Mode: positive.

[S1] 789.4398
strong (>30%): 789.4393 [C41H66NaO13+ precursor]
medium (5-30%): 331.0670 [C13H15O10+] 313.0503
weak (<5%): 481.3546 [C28H49O6+]
Best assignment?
[M+Na]+ of C41H66O13; probably Soyasaponin IV, CC1(C)CC(O)C2(C)CCC3(C)C(=CCC4C5(C)CCC(OC6OC(C(=O)O)C(O)C(O)C6OC6OCC(O)C(O)C6O)C(C)(CO)C5CCC43C)C2C1 or a near isomer. Estimated probability 0.78. Observed at 6.0 min.
Chance of each structure for C41H66O13 [M+Na]+: Soyasaponin IV, CC1(C)CC(O)C2(C)CCC3(C)C(=CCC4C5(C)CCC(OC6OC(C(=O)O)C(O)C(O)C6OC6OCC(O)C(O)C6O)C(C)(CO)C5CCC43C)C2C1 (0.23); none of these (0.77)

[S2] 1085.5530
strong (>30%): 423.3627 [C30H47O+] 145.0497 [C6H9O4+] 424.3659
medium (5-30%): 405.3513 [C30H45+] 163.0602 [C6H11O5+] 567.4047 599.3954 [C36H55O7+] 217.1952 [C16H25+] 141.0185 [C6H5O4+] 127.0391 [C6H7O3+] 406.3550 203.1802 [C15H23+] 365.3210 [C27H41+] 581.3865 425.3674 568.4073 189.1641 [C14H21+]
weak (<5%): 441.3727 [C30H49O2+] 201.1641 [C15H21+] 191.1805 [C14H23+] 177.1631 146.0532
Which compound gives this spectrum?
[M+H]+ of C54H84O22; probably CC1=C(O)C(=O)CC(OC2CC(C)(C)CC3C4=CCC5C6(C)CCC(OC7OC(C(=O)O)C(O)C(O)C7OC7OC(CO)C(O)C(O)C7OC7OC(CO)C(O)C(O)C7O)C(C)(CO)C6CCC5(C)C4(C)CCC23C)O1 or a near isomer. Class: Prenol lipids. Estimated probability 0.70. Observed at 6.0 min.
Chance of each structure for C54H84O22 [M+H]+: CC1=C(O)C(=O)CC(OC2CC(C)(C)CC3C4=CCC5C6(C)CCC(OC7OC(C(=O)O)C(O)C(O)C7OC7OC(CO)C(O)C(O)C7OC7OC(CO)C(O)C(O)C7O)C(C)(CO)C6CCC5(C)C4(C)CCC23C)O1 (0.70); CC1=C(O)C(=O)CC(OC23CCC(C)(C)CC2C2=CCC4C5(C)CCC(OC6OC(C(=O)O)C(O)C(O)C6OC6OC(CO)C(O)C(O)C6OC6OC(CO)C(O)C(O)C6O)C(C)(CO)C5CCC4(C)C2(C)CC3C)O1 (0.07); none of these (0.23)

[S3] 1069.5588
strong (>30%): 423.3626 [C30H47O+]
medium (5-30%): 424.3660 145.0499 [C6H9O4+] 405.3525 [C30H45+] 567.4044 127.0393 [C6H7O3+] 217.1953 [C16H25+] 599.3945 [C36H55O7+] 406.3556 581.3845 147.0655 [C6H11O4+] 203.1800 [C15H23+] 141.0184 [C6H5O4+] 441.3723 568.4078 201.1637 [C15H21+] 365.3212 [C27H41+] 425.3690
weak (<5%): 129.0554 [C6H9O3+] 177.1644 [C13H21+] 189.1637 205.1592
Identity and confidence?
[M+H]+ of C54H84O21; probably Soyasaponin bg, CC1=C(O)C(=O)CC(OC2CC(C)(C)CC3C4=CCC5C6(C)CCC(OC7OC(C(=O)O)C(O)C(O)C7OC7OC(CO)C(O)C(O)C7OC7OC(C)C(O)C(O)C7O)C(C)(CO)C6CCC5(C)C4(C)CCC23C)O1 or a near isomer. Estimated probability 0.72. Observed at 6.0 min.
Chance of each structure for C54H84O21 [M+H]+: Soyasaponin bg, CC1=C(O)C(=O)CC(OC2CC(C)(C)CC3C4=CCC5C6(C)CCC(OC7OC(C(=O)O)C(O)C(O)C7OC7OC(CO)C(O)C(O)C7OC7OC(C)C(O)C(O)C7O)C(C)(CO)C6CCC5(C)C4(C)CCC23C)O1 (0.72); none of these (0.28)

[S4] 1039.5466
strong (>30%): 423.3636 [C30H47O+] 145.0492 [C6H9O4+] 405.3527 [C30H45+]
medium (5-30%): 424.3642 217.1966 [C16H25+] 581.3843 [C36H53O6+] 365.3193 127.0400 [C6H7O3+] 567.4127 441.3767 599.3894 229.1956 [C17H25+] 203.1808 [C15H23+] 141.0192 [C6H5O4+] 189.1643 [C14H21+] 568.4036 201.1618 305.0867 [C12H17O9+] 425.3723 147.0642 601.4103 [C36H57O7+]
weak (<5%): 406.3503
What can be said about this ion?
[M+H]+ of C53H82O20; probably 3-Rha(1-2)Ara(1-2)GluA-22-DDMP Soyasaponenol B (NMR), CC1=C(O)C(=O)CC(OC2CC(C)(C)CC3C4=CCC5C6(C)CCC(OC7OC(C(=O)O)C(O)C(O)C7OC7OCC(O)C(O)C7OC7OC(C)C(O)C(O)C7O)C(C)(CO)C6CCC5(C)C4(C)CCC23C)O1 or a near isomer. Class: Organooxygen compounds. Estimated probability 0.79. Observed at 6.1 min.
Chance of each structure for C53H82O20 [M+H]+: 3-Rha(1-2)Ara(1-2)GluA-22-DDMP Soyasaponenol B (NMR), CC1=C(O)C(=O)CC(OC2CC(C)(C)CC3C4=CCC5C6(C)CCC(OC7OC(C(=O)O)C(O)C(O)C7OC7OCC(O)C(O)C7OC7OC(C)C(O)C(O)C7O)C(C)(CO)C6CCC5(C)C4(C)CCC23C)O1 (0.79); none of these (0.21)

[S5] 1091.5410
strong (>30%): 1091.5409 [C54H84NaO21+ precursor]
medium (5-30%): 507.1339 [C18H28NaO15+] 423.3636 [C30H47O+] 145.0500 [C6H9O4+]
weak (<5%): 127.0394 [C6H7O3+] 963.4638 [C49H71O19+] 129.0548 [C6H9O3+] 508.1357 147.0658 [C6H11O4+] 424.3651 981.4704 405.3511 964.4623 331.1030 [C14H19O9+] 85.0295 [C4H5O2+] 445.1303 [C26H21O7+] 541.1070 217.1953 [C16H25+] 203.1796 [C15H23+] 101.0224 482.2364 415.1246 [C18H23O11+]
What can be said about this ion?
[M+Na]+ of C54H84O21; probably Soyasaponin bg, CC1=C(O)C(=O)CC(OC2CC(C)(C)CC3C4=CCC5C6(C)CCC(OC7OC(C(=O)O)C(O)C(O)C7OC7OC(CO)C(O)C(O)C7OC7OC(C)C(O)C(O)C7O)C(C)(CO)C6CCC5(C)C4(C)CCC23C)O1 or a near isomer. Class: Prenol lipids. Estimated probability 0.79. Observed at 6.1 min.
Chance of each structure for C54H84O21 [M+Na]+: Soyasaponin bg, CC1=C(O)C(=O)CC(OC2CC(C)(C)CC3C4=CCC5C6(C)CCC(OC7OC(C(=O)O)C(O)C(O)C7OC7OC(CO)C(O)C(O)C7OC7OC(C)C(O)C(O)C7O)C(C)(CO)C6CCC5(C)C4(C)CCC23C)O1 (0.79); none of these (0.21)

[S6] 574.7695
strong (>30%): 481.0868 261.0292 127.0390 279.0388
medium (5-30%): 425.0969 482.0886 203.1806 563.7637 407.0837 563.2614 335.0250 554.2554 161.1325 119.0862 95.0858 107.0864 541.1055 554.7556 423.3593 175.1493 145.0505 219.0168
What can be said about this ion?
Low-mass fragments fit 161.1325 C12H17+, 119.0862 C9H11+, 107.0864 C8H11+, 95.0858 C7H11+. Observed at 6.1 min.

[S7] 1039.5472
strong (>30%): 423.3628 [C30H47O+] 424.3661
medium (5-30%): 145.0499 [C6H9O4+] 405.3521 [C30H45+] 567.4039 217.1956 [C16H25+] 127.0397 [C6H7O3+] 581.3837 [C36H53O6+] 599.3939 [C36H55O7+] 441.3736 [C30H49O2+] 203.1802 [C15H23+] 406.3559 201.1648 [C15H21+] 147.0654 [C6H11O4+] 365.3217 [C27H41+] 425.3698 568.4084 141.0184 [C6H5O4+]
weak (<5%): 177.1640 [C13H21+] 189.1649 [C14H21+] 129.0547 [C6H9O3+] 205.1597
What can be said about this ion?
[M+H]+ of C53H82O20; probably 3-Rha(1-2)Ara(1-2)GluA-22-DDMP Soyasaponenol B (NMR), CC1=C(O)C(=O)CC(OC2CC(C)(C)CC3C4=CCC5C6(C)CCC(OC7OC(C(=O)O)C(O)C(O)C7OC7OCC(O)C(O)C7OC7OC(C)C(O)C(O)C7O)C(C)(CO)C6CCC5(C)C4(C)CCC23C)O1 or a near isomer. Class: Organooxygen compounds. Estimated probability 0.80. Observed at 6.2 min.
Chance of each structure for C53H82O20 [M+H]+: 3-Rha(1-2)Ara(1-2)GluA-22-DDMP Soyasaponenol B (NMR), CC1=C(O)C(=O)CC(OC2CC(C)(C)CC3C4=CCC5C6(C)CCC(OC7OC(C(=O)O)C(O)C(O)C7OC7OCC(O)C(O)C7OC7OC(C)C(O)C(O)C7O)C(C)(CO)C6CCC5(C)C4(C)CCC23C)O1 (0.80); none of these (0.20)

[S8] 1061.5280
strong (>30%): 1061.5297 [C53H82NaO20+ precursor] 477.1226 [C17H26NaO14+]
medium (5-30%): 478.1246
weak (<5%): 145.0483 [C4H10NaO4+] 301.0887 423.3667 479.1247 127.0376 [C4H8NaO3+] 459.1134 424.3595 85.0290 [C4H5O2+] 397.1111 129.0564 269.0653 137.0199 933.4583
What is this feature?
[M+Na]+ of C53H82O20; a weak lead is 3-Rha(1-2)Ara(1-2)GluA-22-DDMP Soyasaponenol B (NMR), CC1=C(O)C(=O)CC(OC2CC(C)(C)CC3C4=CCC5C6(C)CCC(OC7OC(C(=O)O)C(O)C(O)C7OC7OCC(O)C(O)C7OC7OC(C)C(O)C(O)C7O)C(C)(CO)C6CCC5(C)C4(C)CCC23C)O1 or something close to it. Class: Organooxygen compounds. Estimated probability 0.59. Observed at 6.2 min.
Chance of each structure for C53H82O20 [M+Na]+: 3-Rha(1-2)Ara(1-2)GluA-22-DDMP Soyasaponenol B (NMR), CC1=C(O)C(=O)CC(OC2CC(C)(C)CC3C4=CCC5C6(C)CCC(OC7OC(C(=O)O)C(O)C(O)C7OC7OCC(O)C(O)C7OC7OC(C)C(O)C(O)C7O)C(C)(CO)C6CCC5(C)C4(C)CCC23C)O1 (0.42); none of these (0.58)

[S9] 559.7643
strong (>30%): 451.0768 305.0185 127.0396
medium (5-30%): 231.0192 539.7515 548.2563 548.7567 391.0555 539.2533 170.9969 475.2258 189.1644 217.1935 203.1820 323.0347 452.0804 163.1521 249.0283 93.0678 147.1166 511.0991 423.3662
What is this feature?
Low-mass fragments fit 127.0396 C6H7O3+. Observed at 6.2 min.

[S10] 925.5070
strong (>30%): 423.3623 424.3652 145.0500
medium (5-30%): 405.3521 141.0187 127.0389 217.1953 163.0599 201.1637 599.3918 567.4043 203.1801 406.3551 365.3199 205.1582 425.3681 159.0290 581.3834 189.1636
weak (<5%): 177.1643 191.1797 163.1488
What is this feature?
Low-mass fragments fit 145.0500 C6H9O4+, 141.0187 C6H5O4+. Observed at 6.2 min.

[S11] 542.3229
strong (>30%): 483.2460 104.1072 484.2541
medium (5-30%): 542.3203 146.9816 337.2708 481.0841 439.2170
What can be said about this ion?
The ion is C26H50NNaO7P+. This ion alone may not settle the call. Observed at 6.8 min.

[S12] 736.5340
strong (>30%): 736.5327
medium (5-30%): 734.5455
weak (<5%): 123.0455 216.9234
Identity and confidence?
The ion is C40H75NNaO9+. This ion alone may not settle the call. Observed at 9.8 min.

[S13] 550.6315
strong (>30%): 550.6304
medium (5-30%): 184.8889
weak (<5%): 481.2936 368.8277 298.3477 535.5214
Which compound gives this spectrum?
Reads as inorganic or metal-containing ion. Estimated probability 0.65. Observed at 9.8 min.

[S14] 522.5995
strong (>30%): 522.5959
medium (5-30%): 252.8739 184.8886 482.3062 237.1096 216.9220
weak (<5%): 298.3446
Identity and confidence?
Tentative composition C36H76N+. A better scan would help confirm this. Observed at 10.4 min.

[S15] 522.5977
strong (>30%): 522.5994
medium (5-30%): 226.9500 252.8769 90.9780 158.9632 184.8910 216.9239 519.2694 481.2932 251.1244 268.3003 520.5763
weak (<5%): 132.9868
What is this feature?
Reads as inorganic or metal-containing ion. Estimated probability 0.80. Observed at 10.9 min.

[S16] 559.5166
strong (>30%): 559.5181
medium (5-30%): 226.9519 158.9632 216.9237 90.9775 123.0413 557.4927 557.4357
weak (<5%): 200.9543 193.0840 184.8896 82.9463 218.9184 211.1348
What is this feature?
Reads as inorganic or metal-containing ion. Estimated probability 0.80. Observed at 11.1 min.

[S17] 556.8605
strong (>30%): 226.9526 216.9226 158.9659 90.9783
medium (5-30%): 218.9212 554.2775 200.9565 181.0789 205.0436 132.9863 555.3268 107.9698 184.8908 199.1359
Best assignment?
Reads as inorganic or metal-containing ion. Estimated probability 0.80. Observed at 11.2 min.

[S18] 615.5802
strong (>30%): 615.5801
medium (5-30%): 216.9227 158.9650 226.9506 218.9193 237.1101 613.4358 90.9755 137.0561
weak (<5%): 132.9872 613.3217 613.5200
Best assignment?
Reads as inorganic or metal-containing ion. Estimated probability 0.80. Observed at 11.3 min.

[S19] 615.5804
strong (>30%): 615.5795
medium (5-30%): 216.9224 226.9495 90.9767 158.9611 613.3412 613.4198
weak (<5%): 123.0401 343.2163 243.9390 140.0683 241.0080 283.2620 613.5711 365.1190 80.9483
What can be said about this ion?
Reads as inorganic or metal-containing ion. Estimated probability 0.80. Observed at 11.3 min.

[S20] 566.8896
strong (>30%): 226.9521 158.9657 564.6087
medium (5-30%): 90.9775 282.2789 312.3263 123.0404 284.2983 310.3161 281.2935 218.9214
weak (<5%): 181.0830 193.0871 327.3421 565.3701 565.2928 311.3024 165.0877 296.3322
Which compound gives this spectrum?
Reads as inorganic or metal-containing ion. Estimated probability 0.80. Observed at 11.4 min.

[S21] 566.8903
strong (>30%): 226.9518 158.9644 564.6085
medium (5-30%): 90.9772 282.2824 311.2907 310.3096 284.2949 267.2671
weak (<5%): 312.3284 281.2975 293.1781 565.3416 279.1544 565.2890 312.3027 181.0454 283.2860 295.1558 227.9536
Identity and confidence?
Reads as inorganic or metal-containing ion. Estimated probability 0.80. Observed at 11.4 min.

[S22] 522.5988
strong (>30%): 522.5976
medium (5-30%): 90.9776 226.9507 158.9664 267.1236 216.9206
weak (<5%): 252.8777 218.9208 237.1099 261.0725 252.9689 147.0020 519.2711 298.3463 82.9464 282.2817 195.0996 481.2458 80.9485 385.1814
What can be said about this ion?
Tentative composition C36H76N+. A better scan would help confirm this. Observed at 11.4 min.

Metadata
Source given for the study: food metagenome
Mass spectrometer: maXis
Study design: Untargeted LC-MS/MS of peanut-based food products (peanut powder with amylase, corn-soy blends, ready-to-use supplementary food) extracted with ethanol or methanol. The design compares extraction solvents across products.
Material: peanut powder with amylase
Method: C18 RP-UHPLC maXis positive
Extract: methanol
Title: Peanut powders and RUSF
MassIVE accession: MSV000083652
